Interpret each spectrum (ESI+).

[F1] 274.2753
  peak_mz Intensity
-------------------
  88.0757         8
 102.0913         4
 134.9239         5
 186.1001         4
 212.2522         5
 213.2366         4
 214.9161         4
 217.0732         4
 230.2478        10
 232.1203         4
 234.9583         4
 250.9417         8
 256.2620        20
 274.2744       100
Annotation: The ion is C16H36NO2+. This scan alone may not settle the call. RT = 4.4 min

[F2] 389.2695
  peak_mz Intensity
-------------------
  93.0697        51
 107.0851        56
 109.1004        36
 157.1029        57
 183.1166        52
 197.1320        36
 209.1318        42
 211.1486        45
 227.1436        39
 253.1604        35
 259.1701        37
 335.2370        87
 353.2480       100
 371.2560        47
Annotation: The ion is C24H37O4+. RT = 4.4 min

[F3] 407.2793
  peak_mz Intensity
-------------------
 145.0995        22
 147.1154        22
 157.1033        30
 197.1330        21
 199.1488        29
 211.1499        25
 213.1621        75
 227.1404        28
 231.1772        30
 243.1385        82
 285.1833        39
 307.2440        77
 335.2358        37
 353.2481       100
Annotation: The ion is C24H39O5+. This scan alone may not settle the call. RT = 4.5 min

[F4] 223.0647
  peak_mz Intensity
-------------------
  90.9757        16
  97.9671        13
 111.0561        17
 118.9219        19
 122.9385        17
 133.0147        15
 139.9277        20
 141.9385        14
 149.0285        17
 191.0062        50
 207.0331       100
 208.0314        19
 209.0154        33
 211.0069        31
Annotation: Tentative composition C9H19S3+. This scan alone may not settle the call. Some main peaks are unassigned, so the spectrum may be mixed. RT = 4.5 min

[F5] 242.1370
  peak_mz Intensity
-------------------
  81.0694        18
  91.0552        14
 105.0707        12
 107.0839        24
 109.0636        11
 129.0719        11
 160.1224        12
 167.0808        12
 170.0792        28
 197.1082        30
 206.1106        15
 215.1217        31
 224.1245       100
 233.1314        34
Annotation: Fragments with one fitting formula: 81.0694 C6H9+. Formula: undetermined. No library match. RT = 4.9 min

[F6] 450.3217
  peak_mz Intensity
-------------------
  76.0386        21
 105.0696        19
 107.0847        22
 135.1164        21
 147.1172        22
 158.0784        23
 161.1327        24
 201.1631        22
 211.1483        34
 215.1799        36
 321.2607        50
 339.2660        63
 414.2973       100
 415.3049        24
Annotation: The ion is C26H44NO5+. Likely class: Steroids and steroid derivatives. Confidence 1.00. RT = 5.1 min.
Assigned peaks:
m/z 76.0386 C2H6NO2+
m/z 105.0696 C8H9+
m/z 107.0847 C8H11+
m/z 135.1164 C10H15+
m/z 147.1172 C11H15+
m/z 161.1327 C12H17+
m/z 201.1631 C15H21+
m/z 211.1483 C16H19+
m/z 215.1799 C16H23+

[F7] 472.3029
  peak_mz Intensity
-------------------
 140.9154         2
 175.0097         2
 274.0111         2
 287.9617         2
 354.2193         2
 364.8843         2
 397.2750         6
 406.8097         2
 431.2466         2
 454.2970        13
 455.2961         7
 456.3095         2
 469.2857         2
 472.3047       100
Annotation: Tentative composition C26H43NNaO5+. RT = 5.1 min

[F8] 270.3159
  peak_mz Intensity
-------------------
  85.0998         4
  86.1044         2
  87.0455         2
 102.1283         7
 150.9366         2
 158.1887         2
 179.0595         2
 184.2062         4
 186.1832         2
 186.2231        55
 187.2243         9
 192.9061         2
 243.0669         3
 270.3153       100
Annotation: The ion is C18H40N+. This scan alone may not settle the call. RT = 5.2 min

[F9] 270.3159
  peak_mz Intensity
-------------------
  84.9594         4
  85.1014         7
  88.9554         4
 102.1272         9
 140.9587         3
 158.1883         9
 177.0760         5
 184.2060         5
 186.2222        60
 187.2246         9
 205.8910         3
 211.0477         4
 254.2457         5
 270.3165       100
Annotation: The ion is C18H40N+. Likely class: Organonitrogen compounds. This scan alone may not settle the call. Confidence 0.91. RT = 5.2 min.
Assigned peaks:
m/z 85.1014 C6H13+ loss of C12H27N
m/z 102.1272 C6H16N+ loss of C12H24
m/z 184.2060 C12H26N+ loss of C6H14
m/z 186.2222 C12H28N+ loss of C6H12
m/z 270.3165 C18H40N+ (precursor)

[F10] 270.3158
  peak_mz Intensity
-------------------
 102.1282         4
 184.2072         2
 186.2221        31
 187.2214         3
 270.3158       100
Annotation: The ion is C18H40N+. Likely class: Organonitrogen compounds. This scan alone may not settle the call. Confidence 0.98. RT = 5.4 min.
Assigned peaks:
m/z 102.1282 C6H16N+ loss of C12H24
m/z 186.2221 C12H28N+ loss of C6H12
m/z 270.3158 C18H40N+ (precursor)

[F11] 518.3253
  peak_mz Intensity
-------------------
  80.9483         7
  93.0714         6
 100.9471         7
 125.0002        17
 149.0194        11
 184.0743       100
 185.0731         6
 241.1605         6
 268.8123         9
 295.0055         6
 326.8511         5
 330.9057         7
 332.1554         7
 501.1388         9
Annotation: A weak lead: LPC 18:3, C26H48NO7P, [M+H]+. This scan alone may not settle the call. Confidence 0.52. RT = 5.6 min.
Assigned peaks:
m/z 125.0002 C2H6O4P+
m/z 184.0743 C5H15NO4P+

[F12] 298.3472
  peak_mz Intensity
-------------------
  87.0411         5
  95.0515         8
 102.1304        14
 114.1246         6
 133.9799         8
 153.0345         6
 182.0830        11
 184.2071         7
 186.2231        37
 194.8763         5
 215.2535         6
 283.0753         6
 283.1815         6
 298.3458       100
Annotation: Tentative composition C20H44N+. RT = 5.8 min

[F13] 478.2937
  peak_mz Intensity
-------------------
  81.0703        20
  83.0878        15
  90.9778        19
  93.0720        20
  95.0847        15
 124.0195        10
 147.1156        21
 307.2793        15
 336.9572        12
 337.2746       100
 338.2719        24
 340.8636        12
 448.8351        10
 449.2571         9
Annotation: Tentative composition C23H45NO7P+. Likely class: Glycerophospholipids. Confidence 0.80. RT = 5.8 min.
Assigned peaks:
m/z 81.0703 C6H9+
m/z 95.0847 C7H11+
m/z 337.2746 C21H37O3+ loss of C2H8NO4P

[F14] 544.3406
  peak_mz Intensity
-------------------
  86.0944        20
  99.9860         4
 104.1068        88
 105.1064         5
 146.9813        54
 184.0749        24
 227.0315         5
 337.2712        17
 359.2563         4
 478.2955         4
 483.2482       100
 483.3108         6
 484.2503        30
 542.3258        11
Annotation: The ion is C28H51NO7P+. RT = 6.1 min

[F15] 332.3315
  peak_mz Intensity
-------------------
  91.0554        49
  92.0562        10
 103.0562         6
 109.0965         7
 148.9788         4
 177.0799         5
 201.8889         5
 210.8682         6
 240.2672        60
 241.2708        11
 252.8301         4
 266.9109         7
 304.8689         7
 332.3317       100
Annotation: The ion is C23H42N+. This scan alone may not settle the call. RT = 6.2 min

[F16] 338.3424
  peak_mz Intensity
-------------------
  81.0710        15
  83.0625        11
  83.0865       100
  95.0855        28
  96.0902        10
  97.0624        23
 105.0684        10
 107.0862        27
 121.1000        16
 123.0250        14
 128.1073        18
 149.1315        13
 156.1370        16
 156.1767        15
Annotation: Tentative composition C22H44NO+. Confidence 0.84. RT = 6.3 min.
Assigned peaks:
m/z 83.0865 C6H11+
m/z 95.0855 C7H11+
m/z 107.0862 C8H11+
m/z 128.1073 C7H14NO+
m/z 149.1315 C11H17+ loss of C11H27NO

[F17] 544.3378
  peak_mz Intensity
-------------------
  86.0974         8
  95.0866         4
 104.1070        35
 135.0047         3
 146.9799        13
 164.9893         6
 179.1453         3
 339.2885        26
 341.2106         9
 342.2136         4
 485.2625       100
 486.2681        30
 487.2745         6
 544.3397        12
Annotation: Ion C26H52NNaO7P+, likely [M+Na]+ of C26H52NO7P; structure open. Likely class: Glycerophospholipids. Confidence 0.94. RT = 6.3 min.
Assigned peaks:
m/z 86.0974 C5H12N+
m/z 104.1070 C5H14NO+
m/z 341.2106 C15H34O6P+
m/z 485.2625 C23H43NaO7P+ loss of C3H9N
m/z 544.3397 C26H52NNaO7P+ (precursor)

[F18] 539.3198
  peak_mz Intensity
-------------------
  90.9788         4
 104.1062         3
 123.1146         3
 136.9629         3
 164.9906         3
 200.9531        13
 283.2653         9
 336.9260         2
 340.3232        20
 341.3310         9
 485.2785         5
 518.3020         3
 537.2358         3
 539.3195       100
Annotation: Fragments with one fitting formula: 104.1062 C5H14NO+. Formula: undetermined. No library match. RT = 6.4 min

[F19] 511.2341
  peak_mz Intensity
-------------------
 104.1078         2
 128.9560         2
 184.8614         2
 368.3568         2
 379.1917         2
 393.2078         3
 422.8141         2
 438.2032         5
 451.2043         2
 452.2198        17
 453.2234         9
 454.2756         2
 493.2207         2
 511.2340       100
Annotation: Neutral losses: C5H8O4 to 379.1917. Fragments with one fitting formula: 104.1078 C5H14NO+. Tentative formulas, best first: C27H32FN4O5+ 0.10; C28H30F3N4O2+ 0.09. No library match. RT = 6.5 min

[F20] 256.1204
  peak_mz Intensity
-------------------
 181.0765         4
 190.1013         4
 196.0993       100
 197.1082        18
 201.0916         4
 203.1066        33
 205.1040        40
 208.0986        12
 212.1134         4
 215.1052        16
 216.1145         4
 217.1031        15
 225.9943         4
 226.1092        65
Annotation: Neutral losses: CH2O to 226.1092, C2H4O2 to 196.0993. Formula: undetermined. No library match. RT = 6.5 min

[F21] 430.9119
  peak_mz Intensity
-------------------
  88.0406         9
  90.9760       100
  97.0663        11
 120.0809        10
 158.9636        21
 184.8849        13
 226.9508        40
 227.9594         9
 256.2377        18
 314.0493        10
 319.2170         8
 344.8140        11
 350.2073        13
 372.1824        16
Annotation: Likely inorganic or metal-containing ion. This scan alone may not settle the call. Confidence 0.64. RT = 6.5 min

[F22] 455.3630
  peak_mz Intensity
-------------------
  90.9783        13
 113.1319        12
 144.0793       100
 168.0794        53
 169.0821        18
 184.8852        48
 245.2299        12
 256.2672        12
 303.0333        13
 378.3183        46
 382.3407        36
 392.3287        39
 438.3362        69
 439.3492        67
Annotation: Tentative composition C29H47N2O2+. RT = 6.6 min

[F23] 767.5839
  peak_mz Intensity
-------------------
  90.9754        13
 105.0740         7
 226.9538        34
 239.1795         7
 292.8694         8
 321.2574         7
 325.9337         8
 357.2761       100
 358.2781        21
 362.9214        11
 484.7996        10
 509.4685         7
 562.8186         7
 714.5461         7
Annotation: Tentative composition C48H79O7+. RT = 6.7 min

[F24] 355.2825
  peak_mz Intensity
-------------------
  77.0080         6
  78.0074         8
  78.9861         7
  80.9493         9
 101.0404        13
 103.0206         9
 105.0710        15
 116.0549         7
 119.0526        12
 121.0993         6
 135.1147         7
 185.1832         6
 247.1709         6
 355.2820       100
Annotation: Tentative composition C21H39O4+. This scan alone may not settle the call. RT = 6.7 min

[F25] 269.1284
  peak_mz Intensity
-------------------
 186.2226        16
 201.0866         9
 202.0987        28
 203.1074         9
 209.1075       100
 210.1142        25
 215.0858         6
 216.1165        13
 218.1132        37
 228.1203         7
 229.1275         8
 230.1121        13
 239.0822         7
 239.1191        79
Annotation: Tentative composition C16H17N2O2+. This scan alone may not settle the call. Confidence 0.78. RT = 6.7 min.
Assigned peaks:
m/z 202.0987 C13H14O2+•
m/z 203.1074 C13H15O2+ loss of C3H2N2
m/z 209.1075 C14H13N2+ loss of C2H4O2
m/z 210.1142 C14H14N2+•
m/z 239.0822 C14H11N2O2+ loss of C2H6
m/z 239.1191 C15H15N2O+ loss of CH2O

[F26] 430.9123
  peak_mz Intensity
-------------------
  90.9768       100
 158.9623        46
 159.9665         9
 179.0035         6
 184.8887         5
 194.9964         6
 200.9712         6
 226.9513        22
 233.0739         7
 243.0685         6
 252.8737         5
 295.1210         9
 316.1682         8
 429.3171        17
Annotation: Probably not a sample metabolite as such: salt cluster ion, C6H6O12Na7+. Confidence 0.84. RT = 6.8 min

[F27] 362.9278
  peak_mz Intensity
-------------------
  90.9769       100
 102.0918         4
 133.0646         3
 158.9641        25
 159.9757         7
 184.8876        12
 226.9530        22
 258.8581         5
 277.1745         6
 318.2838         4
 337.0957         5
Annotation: Likely inorganic or metal-containing ion. Confidence 0.80. RT = 6.8 min

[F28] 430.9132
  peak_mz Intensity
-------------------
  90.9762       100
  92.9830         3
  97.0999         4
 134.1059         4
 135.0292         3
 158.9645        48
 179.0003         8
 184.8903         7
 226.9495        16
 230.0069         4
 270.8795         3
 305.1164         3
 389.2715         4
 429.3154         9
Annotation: Probably not a sample metabolite as such: salt cluster ion, C6H6O12Na7+. Confidence 0.84. RT = 6.8 min

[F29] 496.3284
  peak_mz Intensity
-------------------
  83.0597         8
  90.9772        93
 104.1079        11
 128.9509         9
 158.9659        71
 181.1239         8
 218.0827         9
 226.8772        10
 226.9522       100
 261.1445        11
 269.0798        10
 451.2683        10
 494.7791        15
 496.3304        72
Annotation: Fragments with one fitting formula: 104.1079 C5H14NO+, 83.0597 C4H7N2+. Formula: undetermined. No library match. RT = 6.8 min

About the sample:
Source given for the study: multiple bacteria species
Mass spectrometer: maXis
Medium: fecal culture medium with bile salts
Extract: methanol
Strain: Peptoniphilus sp. BV3AC2
Material: bacterial culture
Method: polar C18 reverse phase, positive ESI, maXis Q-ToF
Time: 72 h anaerobic incubation
Study: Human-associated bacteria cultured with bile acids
